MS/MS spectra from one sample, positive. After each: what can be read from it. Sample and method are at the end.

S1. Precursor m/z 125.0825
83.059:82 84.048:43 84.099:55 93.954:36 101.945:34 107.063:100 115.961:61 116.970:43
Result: Ion formula probably C5H9N4+. Possibly formed in the source. tR 8.8 min.

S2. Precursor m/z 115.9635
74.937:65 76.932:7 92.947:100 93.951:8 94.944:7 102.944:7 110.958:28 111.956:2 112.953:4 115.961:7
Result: Reads as inorganic or metal-containing ion. tR 8.9 min.

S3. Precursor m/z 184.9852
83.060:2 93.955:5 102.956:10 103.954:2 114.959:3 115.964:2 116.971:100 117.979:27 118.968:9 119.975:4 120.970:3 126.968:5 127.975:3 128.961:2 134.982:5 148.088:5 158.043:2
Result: Reads as inorganic or metal-containing ion. tR 8.9 min.

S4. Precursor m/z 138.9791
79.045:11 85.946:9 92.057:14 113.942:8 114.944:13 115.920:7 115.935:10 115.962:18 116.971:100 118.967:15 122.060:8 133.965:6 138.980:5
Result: Reads as inorganic or metal-containing ion. This scan alone may not settle the call. tR 8.9 min.

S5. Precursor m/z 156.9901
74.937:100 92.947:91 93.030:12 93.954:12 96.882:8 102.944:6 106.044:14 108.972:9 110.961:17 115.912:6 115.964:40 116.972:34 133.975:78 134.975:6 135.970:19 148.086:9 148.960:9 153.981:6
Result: Reads as inorganic or metal-containing ion. tR 8.9 min.

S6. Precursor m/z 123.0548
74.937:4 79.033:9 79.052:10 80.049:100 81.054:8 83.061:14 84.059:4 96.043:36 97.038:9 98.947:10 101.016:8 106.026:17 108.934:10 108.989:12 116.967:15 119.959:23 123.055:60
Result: Likely Nicotinamide, NC(=O)c1cccnc1 (C6H6N2O, [M+H]+). Class: Pyridines and derivatives. This scan alone may not settle the call. tR 8.9 min.
Candidates for C6H6N2O [M+H]+, with the chance of each: Nicotinamide, NC(=O)c1cccnc1 (0.88); other (0.12)
Peak formulas, by exact mass: 123.055 = precursor; 80.049 = C5H6N+ (loss of HNCO)

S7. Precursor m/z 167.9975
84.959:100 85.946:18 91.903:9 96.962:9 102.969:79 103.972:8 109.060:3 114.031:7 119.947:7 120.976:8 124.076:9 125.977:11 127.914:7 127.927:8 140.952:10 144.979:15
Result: Reads as inorganic or metal-containing ion. tR 9.1 min.

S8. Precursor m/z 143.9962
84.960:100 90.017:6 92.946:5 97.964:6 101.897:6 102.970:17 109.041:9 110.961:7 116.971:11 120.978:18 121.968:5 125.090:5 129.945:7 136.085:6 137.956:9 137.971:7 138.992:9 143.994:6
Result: Reads as inorganic or metal-containing ion. tR 9.2 min.

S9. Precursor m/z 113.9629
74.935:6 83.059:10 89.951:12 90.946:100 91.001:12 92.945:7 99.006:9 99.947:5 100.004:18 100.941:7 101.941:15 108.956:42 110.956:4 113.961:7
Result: Reads as inorganic or metal-containing ion. tR 9.3 min.

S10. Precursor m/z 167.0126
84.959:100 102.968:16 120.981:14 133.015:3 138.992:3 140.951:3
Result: Reads as inorganic or metal-containing ion. tR 9.3 min.

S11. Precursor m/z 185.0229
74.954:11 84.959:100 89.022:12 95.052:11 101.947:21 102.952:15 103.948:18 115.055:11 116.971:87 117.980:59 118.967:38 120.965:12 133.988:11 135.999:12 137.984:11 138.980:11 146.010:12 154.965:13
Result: Reads as inorganic or metal-containing ion. tR 9.3 min.

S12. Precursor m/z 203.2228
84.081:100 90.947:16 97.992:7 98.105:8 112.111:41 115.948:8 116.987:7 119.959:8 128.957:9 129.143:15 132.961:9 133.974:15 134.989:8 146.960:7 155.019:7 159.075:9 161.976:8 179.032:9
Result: [M+H]+ of C10H26N4; best candidate, uncertain: Spermine, NCCCNCCCCNCCCN. Class: Organonitrogen compounds. tR 9.4 min.
Candidates for C10H26N4 [M+H]+, with the chance of each: Spermine, NCCCNCCCCNCCCN (0.57); Thermospermine, NCCCCNCCCNCCCN (0.16); other (0.27)
Peak formulas, by exact mass: 84.081 = C5H10N+

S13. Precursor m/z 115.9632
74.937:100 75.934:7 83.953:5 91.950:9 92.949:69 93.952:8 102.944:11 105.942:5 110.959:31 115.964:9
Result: Reads as inorganic or metal-containing ion. tR 9.4 min.

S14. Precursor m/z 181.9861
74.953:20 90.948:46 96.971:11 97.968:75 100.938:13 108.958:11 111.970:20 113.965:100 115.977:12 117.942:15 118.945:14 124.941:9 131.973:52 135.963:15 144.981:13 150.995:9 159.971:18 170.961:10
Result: Reads as inorganic or metal-containing ion. tR 9.5 min.

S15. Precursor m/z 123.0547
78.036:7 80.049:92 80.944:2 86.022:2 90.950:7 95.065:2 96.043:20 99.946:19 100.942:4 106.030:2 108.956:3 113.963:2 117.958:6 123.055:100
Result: Likely Nicotinamide, NC(=O)c1cccnc1 (C6H6N2O, [M+H]+). Class: Pyridines and derivatives. This scan alone may not settle the call. tR 9.5 min.
Candidates for C6H6N2O [M+H]+, with the chance of each: Nicotinamide, NC(=O)c1cccnc1 (0.86); other (0.14)
Peak formulas, by exact mass: 123.055 = precursor; 80.049 = C5H6N+ (loss of HNCO)

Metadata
Instrument: maXis
Run type: blank
Study: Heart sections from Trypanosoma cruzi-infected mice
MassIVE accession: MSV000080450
